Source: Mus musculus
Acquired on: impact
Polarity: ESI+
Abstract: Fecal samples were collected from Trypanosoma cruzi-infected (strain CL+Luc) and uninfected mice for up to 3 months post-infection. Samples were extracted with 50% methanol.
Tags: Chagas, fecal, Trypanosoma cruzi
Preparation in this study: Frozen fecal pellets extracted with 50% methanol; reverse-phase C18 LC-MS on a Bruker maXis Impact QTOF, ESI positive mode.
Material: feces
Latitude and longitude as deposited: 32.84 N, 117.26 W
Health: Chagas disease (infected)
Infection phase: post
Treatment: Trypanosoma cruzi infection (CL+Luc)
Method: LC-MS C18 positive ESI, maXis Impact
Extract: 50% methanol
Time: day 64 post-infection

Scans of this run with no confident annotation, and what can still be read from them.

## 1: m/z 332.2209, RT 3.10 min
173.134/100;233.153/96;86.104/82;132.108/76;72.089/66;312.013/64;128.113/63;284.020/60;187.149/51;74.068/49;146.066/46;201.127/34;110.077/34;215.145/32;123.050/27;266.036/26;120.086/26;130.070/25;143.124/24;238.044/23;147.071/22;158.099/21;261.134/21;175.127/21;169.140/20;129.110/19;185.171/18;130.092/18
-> Likely formula C15H29N3O5 ([M+H]+, ion C15H30N3O5+). Much of the strong signal is not assigned to this ion.

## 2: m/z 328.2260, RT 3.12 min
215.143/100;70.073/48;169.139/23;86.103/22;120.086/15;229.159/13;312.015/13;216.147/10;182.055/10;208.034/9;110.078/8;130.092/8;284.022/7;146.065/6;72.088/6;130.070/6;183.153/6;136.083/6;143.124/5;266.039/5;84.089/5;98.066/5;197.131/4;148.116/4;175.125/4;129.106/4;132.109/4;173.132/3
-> Tentative composition C16H30N3O4+. This scan alone may not settle the call.

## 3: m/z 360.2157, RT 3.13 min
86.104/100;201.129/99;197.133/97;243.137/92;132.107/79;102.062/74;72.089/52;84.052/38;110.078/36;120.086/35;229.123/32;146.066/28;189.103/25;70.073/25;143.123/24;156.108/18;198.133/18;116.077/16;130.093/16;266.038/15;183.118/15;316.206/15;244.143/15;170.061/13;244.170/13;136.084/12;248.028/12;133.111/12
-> Likely formula C16H29N3O6 ([M+H]+, ion C16H30N3O6+).

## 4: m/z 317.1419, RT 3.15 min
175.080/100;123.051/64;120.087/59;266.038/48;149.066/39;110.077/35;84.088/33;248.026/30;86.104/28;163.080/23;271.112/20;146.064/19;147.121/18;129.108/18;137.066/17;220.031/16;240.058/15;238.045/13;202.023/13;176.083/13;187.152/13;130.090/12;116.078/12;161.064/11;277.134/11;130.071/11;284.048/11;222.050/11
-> Tentative composition C18H21O5+. This scan alone may not settle the call. Much of the strong signal is not assigned to this ion.

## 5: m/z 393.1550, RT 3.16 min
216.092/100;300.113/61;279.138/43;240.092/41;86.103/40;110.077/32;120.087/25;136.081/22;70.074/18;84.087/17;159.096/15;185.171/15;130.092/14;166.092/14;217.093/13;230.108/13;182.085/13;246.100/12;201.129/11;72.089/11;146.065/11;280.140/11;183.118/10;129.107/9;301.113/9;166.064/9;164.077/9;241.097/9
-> Likely formula C16H20N6O6 ([M+H]+, ion C16H21N6O6+). This scan alone may not settle the call.
Structure candidates for C16H20N6O6 [M+H]+, most likely first: COC(=O)NC(C(=O)OC)C(O)Cc1c(C)nc2n(C)c3nc[nH]c3c(=O)n12 39%; not listed 61%
Fragment ions: 300.113 = C14H14N5O3+ (loss of C2H7NO3); 279.138 = C15H15N6+

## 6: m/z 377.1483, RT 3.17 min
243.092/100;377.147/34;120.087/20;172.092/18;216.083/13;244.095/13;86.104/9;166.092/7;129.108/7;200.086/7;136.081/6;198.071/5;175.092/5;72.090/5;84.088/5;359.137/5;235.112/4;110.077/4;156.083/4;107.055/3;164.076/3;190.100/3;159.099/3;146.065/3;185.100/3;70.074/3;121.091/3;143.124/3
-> Tentatively Riboflavin, Cc1cc2nc3c(=O)[nH]c(=O)nc-3n(CC(O)C(O)C(O)CO)c2cc1C (C17H20N4O6, [M+H]+). Class: Pteridines and derivatives. This scan alone may not settle the call.
Structure candidates for C17H20N4O6 [M+H]+, most likely first: Riboflavin, Cc1cc2nc3c(=O)[nH]c(=O)nc-3n(CC(O)C(O)C(O)CO)c2cc1C 54%; Cc1ccc2c(nc3c(=O)[nH]c(=O)nc-3n2CC(O)C(O)C(O)CO)c1C 7%; not listed 39%
Fragment ions: 377.147 = C17H21N4O6+ precursor; 359.137 = C17H19N4O5+ (loss of H2O); 216.083 = C16H10N+; 198.071 = C4H12N3O6+; 156.083 = C11H10N+

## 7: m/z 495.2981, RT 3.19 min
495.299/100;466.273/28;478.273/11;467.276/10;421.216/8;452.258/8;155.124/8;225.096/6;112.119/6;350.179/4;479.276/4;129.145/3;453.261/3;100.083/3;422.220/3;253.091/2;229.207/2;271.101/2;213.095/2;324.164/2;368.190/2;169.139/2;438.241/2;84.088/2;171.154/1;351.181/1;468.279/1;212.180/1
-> Likely formula C28H38N4O4 ([M+H]+, ion C28H39N4O4+). Class: Macrolactams.
Structure candidates for C28H38N4O4 [M+H]+, most likely first: O=C1CC2NCCCNCCCCN(CCCN1)C(=O)CCc1ccc(O)c(c1)Oc1ccc2cc1 (in silico) 17%; not listed 83%
Fragment ions: 495.299 = C28H39N4O4+ precursor; 478.273 = C28H36N3O4+ (loss of NH3); 466.273 = C27H36N3O4+ (loss of CH3N); 452.258 = C26H34N3O4+ (loss of C2H5N); 438.241 = C25H32N3O4+ (loss of C3H7N); 421.216 = C25H29N2O4+ (loss of C3H10N2); 368.190 = C22H26NO4+; 350.179 = C22H24NO3+; 324.164 = C20H22NO3+

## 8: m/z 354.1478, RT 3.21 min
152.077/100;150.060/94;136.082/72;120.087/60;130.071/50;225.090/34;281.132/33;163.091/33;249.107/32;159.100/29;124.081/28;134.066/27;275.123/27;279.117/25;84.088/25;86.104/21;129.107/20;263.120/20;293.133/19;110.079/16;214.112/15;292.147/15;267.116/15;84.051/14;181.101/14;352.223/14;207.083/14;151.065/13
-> Tentative composition C19H20N3O4+. Much of the strong signal is not assigned to this ion.
